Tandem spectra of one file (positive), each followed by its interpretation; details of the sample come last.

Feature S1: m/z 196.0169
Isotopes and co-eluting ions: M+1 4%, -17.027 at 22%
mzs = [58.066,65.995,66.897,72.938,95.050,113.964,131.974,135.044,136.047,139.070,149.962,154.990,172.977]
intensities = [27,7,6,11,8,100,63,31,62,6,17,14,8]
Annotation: Likely inorganic or metal-containing ion. Confidence 0.80. Eluted at 15.1 min. Energy setting: 35.

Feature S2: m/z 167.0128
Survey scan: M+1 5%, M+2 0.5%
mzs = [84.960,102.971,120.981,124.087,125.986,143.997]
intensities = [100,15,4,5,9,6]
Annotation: Likely inorganic or metal-containing ion. Confidence 0.80. Eluted at 15.1 min. Energy setting: 35.

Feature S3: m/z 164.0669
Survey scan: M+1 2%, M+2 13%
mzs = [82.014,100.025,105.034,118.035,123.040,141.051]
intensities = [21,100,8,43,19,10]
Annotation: Reads as magnesium adduct ion (MgC6H10N3O+). Confidence 0.56. Eluted at 15.1 min. Energy setting: 35.

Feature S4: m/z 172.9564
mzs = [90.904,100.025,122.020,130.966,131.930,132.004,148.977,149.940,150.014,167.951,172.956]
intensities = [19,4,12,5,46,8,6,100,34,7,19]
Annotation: Likely inorganic or metal-containing ion. Confidence 0.80. Eluted at 15.1 min. Energy setting: 35.

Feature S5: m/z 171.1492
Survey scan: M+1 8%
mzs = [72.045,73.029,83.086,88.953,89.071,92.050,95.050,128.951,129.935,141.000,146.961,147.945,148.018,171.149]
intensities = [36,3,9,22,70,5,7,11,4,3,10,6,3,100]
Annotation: Ion C9H19N2O+, likely [M+H]+ of C9H18N2O; structure open. This scan alone may not settle the call. Confidence 0.84. Eluted at 15.1 min. Energy setting: 35.
Structure candidates for C9H18N2O [M+H]+, most likely first: 3-Cyclohexyl-1,1-dimethylurea, CN(C)C(=O)NC1CCCCC1: 32%; other: 68%
Assigned peaks: 171.149: C9H19N2O+ (precursor); 92.050: C6H6N+ (C3H13NO lost); 89.071: C3H9N2O+ (C6H10 lost); 83.086: C6H11+ (C3H8N2O lost); 72.045: C3H6NO+ (C6H13N lost)

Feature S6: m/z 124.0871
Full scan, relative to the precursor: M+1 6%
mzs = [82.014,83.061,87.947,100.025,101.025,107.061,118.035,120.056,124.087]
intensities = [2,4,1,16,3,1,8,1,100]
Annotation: Composition C6H10N3+; not identified further. Eluted at 15.1 min. Energy setting: 35.

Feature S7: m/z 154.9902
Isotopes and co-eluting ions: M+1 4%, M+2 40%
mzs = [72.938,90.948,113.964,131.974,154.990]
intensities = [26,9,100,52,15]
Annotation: Likely inorganic or metal-containing ion. Confidence 0.80. Eluted at 15.1 min. Energy setting: 35.

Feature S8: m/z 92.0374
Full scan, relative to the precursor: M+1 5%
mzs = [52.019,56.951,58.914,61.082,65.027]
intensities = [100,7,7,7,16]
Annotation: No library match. No confident formula. Neutral losses: HCN to 65.027. Eluted at 15.2 min. Energy setting: 35.

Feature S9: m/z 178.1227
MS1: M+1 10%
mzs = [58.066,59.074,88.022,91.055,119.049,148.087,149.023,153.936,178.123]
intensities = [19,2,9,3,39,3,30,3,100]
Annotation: Ion C11H16NO+, likely [M]+ of C11H16NO; structure open. Confidence 0.88. Eluted at 15.2 min. Energy setting: 35.
Structure candidates for C11H16NO [M]+, most likely first: (2-formylphenyl)methyl-trimethylazanium, C[N+](C)(C)Cc1ccccc1C=O: 30%; (3-formylphenyl)methyl-trimethylazanium, C[N+](C)(C)Cc1cccc(C=O)c1: 25%; trimethyl(phenacyl)azanium, C[N+](C)(C)CC(=O)c1ccccc1: 9%; other: 36%
Assigned peaks: 178.123: C11H16NO+ (precursor); 119.049: C8H7O+ (C3H9N lost); 91.055: C7H7+ (C4H9NO lost); 58.066: C3H8N+

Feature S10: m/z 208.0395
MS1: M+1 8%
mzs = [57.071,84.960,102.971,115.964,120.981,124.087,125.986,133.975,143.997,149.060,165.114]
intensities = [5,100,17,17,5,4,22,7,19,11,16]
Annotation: Reads as calcium adduct ion (CaC7H10N3O2+). Confidence 0.80. Eluted at 15.2 min. Energy setting: 35.

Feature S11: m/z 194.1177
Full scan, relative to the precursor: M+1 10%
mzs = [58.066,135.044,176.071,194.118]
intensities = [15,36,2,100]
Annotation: [M]+ of C11H16NO2; best candidate, uncertain: (4-carboxyphenyl)methyl-trimethylazanium, C[N+](C)(C)Cc1ccc(C(=O)O)cc1. Confidence 0.58. Eluted at 15.2 min. Energy setting: 35.
Structure candidates for C11H16NO2 [M]+, most likely first: (4-carboxyphenyl)methyl-trimethylazanium, C[N+](C)(C)Cc1ccc(C(=O)O)cc1: 58%; (3-carboxyphenyl)methyl-trimethylazanium, C[N+](C)(C)Cc1cccc(C(=O)O)c1: 6%; other: 36%
Assigned peaks: 194.118: C11H16NO2+ (precursor); 135.044: C8H7O2+ (C3H9N lost); 58.066: C3H8N+

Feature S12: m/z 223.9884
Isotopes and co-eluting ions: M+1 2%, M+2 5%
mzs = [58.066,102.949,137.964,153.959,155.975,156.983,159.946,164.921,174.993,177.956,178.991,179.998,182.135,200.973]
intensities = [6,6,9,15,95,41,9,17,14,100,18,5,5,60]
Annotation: Likely inorganic or metal-containing ion. Confidence 0.80. Eluted at 15.2 min. Energy setting: 35.

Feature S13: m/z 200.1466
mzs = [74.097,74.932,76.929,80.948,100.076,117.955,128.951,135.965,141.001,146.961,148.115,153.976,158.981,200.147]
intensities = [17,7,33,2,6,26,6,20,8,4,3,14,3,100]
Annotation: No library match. No confident formula. The spectrum may be mixed. Eluted at 15.2 min. Energy setting: 35.

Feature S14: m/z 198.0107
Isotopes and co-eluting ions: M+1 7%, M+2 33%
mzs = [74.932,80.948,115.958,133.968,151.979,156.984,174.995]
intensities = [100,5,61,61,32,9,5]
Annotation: Likely inorganic or metal-containing ion. Confidence 0.80. Eluted at 15.2 min. Energy setting: 35.

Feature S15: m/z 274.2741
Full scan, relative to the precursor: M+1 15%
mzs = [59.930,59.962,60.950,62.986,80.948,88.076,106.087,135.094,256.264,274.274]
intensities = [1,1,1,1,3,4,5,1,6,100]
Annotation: [M+H]+ of C16H35NO2; a weak lead is Lauryldiethanolamine, CCCCCCCCCCCCN(CCO)CCO or something close to it. Confidence 0.62. Eluted at 15.2 min. Energy setting: 35.
Structure candidates, most likely first: Lauryldiethanolamine, CCCCCCCCCCCCN(CCO)CCO as [M+H]+: 62%; Palmitic acid, CCCCCCCCCCCCCCCC(=O)O as [M+NH4]+: 7%; other: 31%
Assigned peaks: 274.274: C16H36NO2+ (precursor); 256.264: C16H34NO+ (H2O lost); 106.087: C4H12NO2+; 88.076: C4H10NO+

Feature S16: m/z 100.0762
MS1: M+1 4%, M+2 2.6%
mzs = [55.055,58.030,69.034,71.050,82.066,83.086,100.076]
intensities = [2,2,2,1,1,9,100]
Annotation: Tentative composition C5H10NO+. Eluted at 15.2 min. Energy setting: 35.

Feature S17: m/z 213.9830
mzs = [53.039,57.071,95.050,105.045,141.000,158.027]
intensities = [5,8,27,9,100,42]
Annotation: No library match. No confident formula. The spectrum may be mixed. Eluted at 15.2 min. Energy setting: 35.

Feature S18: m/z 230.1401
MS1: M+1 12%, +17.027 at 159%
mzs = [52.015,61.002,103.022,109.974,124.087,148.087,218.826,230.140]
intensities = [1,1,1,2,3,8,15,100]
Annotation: Composition C12H16N5+; not identified further. This scan alone may not settle the call. Eluted at 15.2 min. Energy setting: 35.

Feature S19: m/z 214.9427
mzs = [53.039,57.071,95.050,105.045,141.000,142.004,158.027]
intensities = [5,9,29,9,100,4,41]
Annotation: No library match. No confident formula. The spectrum may be mixed. Eluted at 15.2 min. Energy setting: 35.

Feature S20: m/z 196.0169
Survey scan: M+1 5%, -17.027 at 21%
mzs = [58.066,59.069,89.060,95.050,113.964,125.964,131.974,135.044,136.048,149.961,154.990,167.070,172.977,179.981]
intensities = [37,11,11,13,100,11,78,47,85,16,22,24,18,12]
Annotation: Likely inorganic or metal-containing ion. Confidence 0.80. Eluted at 15.2 min. Energy setting: 35.

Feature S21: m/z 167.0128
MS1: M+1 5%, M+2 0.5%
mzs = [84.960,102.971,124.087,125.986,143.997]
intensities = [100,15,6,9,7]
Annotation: Likely inorganic or metal-containing ion. Confidence 0.80. Eluted at 15.2 min. Energy setting: 35.

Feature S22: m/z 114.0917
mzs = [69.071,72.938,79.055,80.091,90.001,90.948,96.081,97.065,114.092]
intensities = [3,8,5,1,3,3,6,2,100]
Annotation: [M+H]+ of C6H11NO; best candidate, uncertain: Caprolactam, OC1=NCCCCC1. Confidence 0.53. The spectrum may be mixed. Eluted at 15.3 min. Energy setting: 35.
Structure candidates, most likely first: Caprolactam, OC1=NCCCCC1 as [M+H]+: 53%; Aminocaproic acid, NCCCCCC(=O)O as [M+H-H2O]+: 6%; other: 41%
Assigned peaks: 114.092: C6H12NO+ (precursor); 97.065: C6H9O+ (NH3 lost); 96.081: C6H10N+ (H2O lost); 79.055: C6H7+ (H2O + NH3 lost); 69.071: C5H9+ (CH3NO lost)

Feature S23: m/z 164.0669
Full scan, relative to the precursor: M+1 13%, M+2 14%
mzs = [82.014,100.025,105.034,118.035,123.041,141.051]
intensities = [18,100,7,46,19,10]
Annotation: Reads as magnesium adduct ion (MgC6H10N3O+). Confidence 0.56. Eluted at 15.3 min. Energy setting: 35.

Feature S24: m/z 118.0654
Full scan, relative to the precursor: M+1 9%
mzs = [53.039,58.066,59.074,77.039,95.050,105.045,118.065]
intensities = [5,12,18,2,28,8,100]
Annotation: Composition C8H8N+; not identified further. Eluted at 15.3 min. Energy setting: 35.

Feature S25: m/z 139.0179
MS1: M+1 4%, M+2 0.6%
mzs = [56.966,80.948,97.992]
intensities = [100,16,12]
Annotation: Likely inorganic or metal-containing ion. This scan alone may not settle the call. Confidence 0.78. Eluted at 15.3 min. Energy setting: 35.

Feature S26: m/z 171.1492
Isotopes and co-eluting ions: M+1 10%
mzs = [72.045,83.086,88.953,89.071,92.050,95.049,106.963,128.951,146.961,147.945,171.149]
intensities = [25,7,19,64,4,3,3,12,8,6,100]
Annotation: Ion C9H19N2O+, likely [M+H]+ of C9H18N2O; structure open. This scan alone may not settle the call. Confidence 0.84. Eluted at 15.3 min. Energy setting: 35.
Structure candidates for C9H18N2O [M+H]+, most likely first: 3-Cyclohexyl-1,1-dimethylurea, CN(C)C(=O)NC1CCCCC1: 32%; other: 68%
Assigned peaks: 171.149: C9H19N2O+ (precursor); 92.050: C6H6N+ (C3H13NO lost); 89.071: C3H9N2O+ (C6H10 lost); 83.086: C6H11+ (C3H8N2O lost); 72.045: C3H6NO+ (C6H13N lost)

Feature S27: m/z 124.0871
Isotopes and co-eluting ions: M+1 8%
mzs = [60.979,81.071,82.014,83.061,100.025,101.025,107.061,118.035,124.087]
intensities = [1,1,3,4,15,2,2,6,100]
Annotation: Composition C6H10N3+; not identified further. Eluted at 15.3 min. Energy setting: 35.

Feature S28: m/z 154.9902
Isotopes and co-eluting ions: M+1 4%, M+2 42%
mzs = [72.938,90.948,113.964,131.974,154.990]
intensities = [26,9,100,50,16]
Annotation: Likely inorganic or metal-containing ion. Confidence 0.80. Eluted at 15.3 min. Energy setting: 35.

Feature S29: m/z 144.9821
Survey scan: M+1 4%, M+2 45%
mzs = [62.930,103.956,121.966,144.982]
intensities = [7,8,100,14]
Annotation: Likely inorganic or metal-containing ion. Confidence 0.80. Eluted at 15.3 min. Energy setting: 35.

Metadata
MS platform: Thermo Q Exactive HF hybrid Orbitrap
Run type: pooled QC
This injection: material: Phytoplankton
Study: Kīlauea lava fuels phytoplankton bloom in the North Pacific Ocean - study of particulate metabolites
Accession: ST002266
